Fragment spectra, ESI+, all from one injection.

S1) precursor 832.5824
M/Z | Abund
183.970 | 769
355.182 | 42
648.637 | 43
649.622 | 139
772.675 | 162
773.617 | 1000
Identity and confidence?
Ion formula probably C48H83NO8P+. Observed at 3207 s.

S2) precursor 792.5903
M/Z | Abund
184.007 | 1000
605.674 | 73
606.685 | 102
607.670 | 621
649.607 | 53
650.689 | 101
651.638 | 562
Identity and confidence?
Ion formula probably C46H83NO7P+. A better scan would help confirm this. Observed at 3213 s.

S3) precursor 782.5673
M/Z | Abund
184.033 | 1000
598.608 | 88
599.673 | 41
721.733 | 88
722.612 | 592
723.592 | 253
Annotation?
Ion formula probably C44H81NO8P+. Observed at 3220 s.

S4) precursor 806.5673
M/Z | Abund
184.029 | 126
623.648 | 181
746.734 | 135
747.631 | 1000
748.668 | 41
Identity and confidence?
Ion formula probably C46H81NO8P+. A better scan would help confirm this. Much of the strong signal is not assigned to this ion. Observed at 3224 s.

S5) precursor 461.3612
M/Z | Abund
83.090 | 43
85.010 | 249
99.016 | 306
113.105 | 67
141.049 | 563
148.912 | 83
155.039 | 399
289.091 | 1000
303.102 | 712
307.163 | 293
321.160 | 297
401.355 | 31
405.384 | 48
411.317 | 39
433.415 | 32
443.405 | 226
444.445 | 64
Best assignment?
Composition C29H49O4+; not identified further. A better scan would help confirm this. Much of the strong signal is not assigned to this ion. Observed at 3227 s.

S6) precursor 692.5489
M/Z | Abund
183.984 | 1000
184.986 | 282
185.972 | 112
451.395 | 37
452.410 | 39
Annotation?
Likely inorganic or metal-containing ion. Observed at 3232 s.

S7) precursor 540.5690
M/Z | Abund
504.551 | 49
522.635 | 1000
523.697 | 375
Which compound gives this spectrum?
Ion formula probably C35H74NO2+. Observed at 3236 s.

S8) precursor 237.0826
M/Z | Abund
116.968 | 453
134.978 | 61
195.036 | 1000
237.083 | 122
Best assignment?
Reads as calcium adduct ion (CaC8H21O3S+). Observed at 3237 s.

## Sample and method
Organism: Homo sapiens
Mass spectrometer: LTQ Orbitrap Velos
Study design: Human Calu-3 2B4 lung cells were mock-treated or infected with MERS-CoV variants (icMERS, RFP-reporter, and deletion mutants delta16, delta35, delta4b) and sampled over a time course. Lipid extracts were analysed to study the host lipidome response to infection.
This injection: material: Calu-3 2B4 cells; method: lipidomics, positive mode; time: 24 hours; treatment: MERS-CoV delta4b mutant infection
Dataset: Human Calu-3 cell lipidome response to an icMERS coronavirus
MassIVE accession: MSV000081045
